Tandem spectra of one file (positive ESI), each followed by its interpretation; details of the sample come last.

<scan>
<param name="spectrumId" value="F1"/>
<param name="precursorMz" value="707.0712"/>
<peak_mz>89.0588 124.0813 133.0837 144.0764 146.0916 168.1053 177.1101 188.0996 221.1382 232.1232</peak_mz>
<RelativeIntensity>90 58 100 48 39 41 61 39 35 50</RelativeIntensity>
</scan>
Small ions: 146.0916 C5H12N3O2+, 89.0588 C4H9O2+. Possible markers: 89.0588 (polyethylene glycol unit). Formula: undetermined. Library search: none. Observed at 4.4 min.

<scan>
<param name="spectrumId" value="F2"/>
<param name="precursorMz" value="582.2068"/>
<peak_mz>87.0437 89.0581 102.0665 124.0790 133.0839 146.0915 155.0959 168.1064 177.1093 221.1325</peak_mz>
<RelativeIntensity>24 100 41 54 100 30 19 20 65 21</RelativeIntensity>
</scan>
Small ions: 146.0915 C5H12N3O2+, 87.0437 C4H7O2+. Formula: undetermined. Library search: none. Observed at 4.4 min.

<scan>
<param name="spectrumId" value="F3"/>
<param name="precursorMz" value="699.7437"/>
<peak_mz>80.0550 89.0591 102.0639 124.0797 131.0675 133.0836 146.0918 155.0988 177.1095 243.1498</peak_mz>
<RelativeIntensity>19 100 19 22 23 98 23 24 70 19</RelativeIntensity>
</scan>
Small ions: 146.0918 C5H12N3O2+, 89.0591 C4H9O2+. Possible markers: 89.0591 (polyethylene glycol unit). Formula: undetermined. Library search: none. Observed at 4.4 min.

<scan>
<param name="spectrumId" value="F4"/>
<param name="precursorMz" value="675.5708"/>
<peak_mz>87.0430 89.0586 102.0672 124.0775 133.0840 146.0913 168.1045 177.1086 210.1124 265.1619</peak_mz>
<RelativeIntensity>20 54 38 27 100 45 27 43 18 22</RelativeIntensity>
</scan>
Small ions: 146.0913 C5H12N3O2+, 89.0586 C4H9O2+, 87.0430 C4H7O2+. Possible markers: 89.0586 (polyethylene glycol unit). Formula: undetermined. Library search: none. Observed at 4.4 min.

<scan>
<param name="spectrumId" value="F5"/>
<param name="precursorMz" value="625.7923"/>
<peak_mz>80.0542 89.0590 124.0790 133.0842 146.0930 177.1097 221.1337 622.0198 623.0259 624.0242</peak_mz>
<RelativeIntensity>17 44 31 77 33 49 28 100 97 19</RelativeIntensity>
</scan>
Small ions: 89.0590 C4H9O2+. Possible markers: 89.0590 (polyethylene glycol unit). Formula: undetermined. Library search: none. Observed at 4.4 min.

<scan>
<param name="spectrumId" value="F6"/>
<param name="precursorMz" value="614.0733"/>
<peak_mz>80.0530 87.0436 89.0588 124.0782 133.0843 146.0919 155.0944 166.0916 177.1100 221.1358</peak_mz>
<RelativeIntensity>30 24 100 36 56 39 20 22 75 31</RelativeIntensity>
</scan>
Small ions: 146.0919 C5H12N3O2+, 89.0588 C4H9O2+, 87.0436 C4H7O2+. Possible markers: 89.0588 (polyethylene glycol unit). Formula: undetermined. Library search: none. Observed at 4.4 min.

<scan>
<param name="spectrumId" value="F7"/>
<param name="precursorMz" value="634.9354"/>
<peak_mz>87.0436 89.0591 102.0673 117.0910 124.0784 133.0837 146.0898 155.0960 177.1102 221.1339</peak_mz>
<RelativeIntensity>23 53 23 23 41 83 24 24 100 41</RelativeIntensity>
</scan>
Small ions: 89.0591 C4H9O2+, 87.0436 C4H7O2+. Possible markers: 89.0591 (polyethylene glycol unit). Formula: undetermined. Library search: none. Observed at 4.4 min.

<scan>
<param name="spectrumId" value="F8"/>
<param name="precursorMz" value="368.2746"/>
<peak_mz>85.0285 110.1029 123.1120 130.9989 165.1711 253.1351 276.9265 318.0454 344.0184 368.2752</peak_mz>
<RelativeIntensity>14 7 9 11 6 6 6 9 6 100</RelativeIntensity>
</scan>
Small ions: 85.0285 C4H5O2+. Formula: undetermined. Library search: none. Observed at 4.9 min.

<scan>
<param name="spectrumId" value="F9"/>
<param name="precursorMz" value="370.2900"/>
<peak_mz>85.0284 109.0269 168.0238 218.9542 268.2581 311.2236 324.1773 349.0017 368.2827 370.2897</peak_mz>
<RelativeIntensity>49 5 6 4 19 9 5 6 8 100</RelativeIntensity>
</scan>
Small ions: 85.0284 C4H5O2+. Formula: undetermined. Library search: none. Observed at 5.2 min.

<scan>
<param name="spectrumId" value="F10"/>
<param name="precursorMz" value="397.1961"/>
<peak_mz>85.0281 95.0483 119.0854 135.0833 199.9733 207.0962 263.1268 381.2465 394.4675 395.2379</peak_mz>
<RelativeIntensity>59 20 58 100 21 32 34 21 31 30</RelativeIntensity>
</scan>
Best ion formula, uncertain: C22H30NaO5+. A better scan would help confirm this. Much of the strong signal is not assigned to this ion. Observed at 6.2 min.

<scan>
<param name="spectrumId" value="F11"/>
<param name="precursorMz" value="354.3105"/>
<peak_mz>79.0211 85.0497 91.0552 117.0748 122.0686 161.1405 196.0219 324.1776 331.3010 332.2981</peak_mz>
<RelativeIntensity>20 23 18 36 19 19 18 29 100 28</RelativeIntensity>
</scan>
Small ions: 91.0552 C7H7+. Possible markers: 91.0552 (benzyl or tropylium). Formula: undetermined. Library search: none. Observed at 6.7 min.

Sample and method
Organism or sample type: Homo sapiens
Instrument: impact
Study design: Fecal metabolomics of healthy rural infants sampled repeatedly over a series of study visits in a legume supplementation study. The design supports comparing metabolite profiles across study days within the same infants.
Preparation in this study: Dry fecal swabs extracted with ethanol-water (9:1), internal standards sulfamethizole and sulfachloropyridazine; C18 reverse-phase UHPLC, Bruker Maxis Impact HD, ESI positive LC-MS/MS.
Sample metadata: material: feces; clinical group: healthy; method: C18 reverse phase, ESI positive, Maxis Impact HD; time: day 18; extract: ethanol-water (9:1)
Data set: Malawi Legume Study
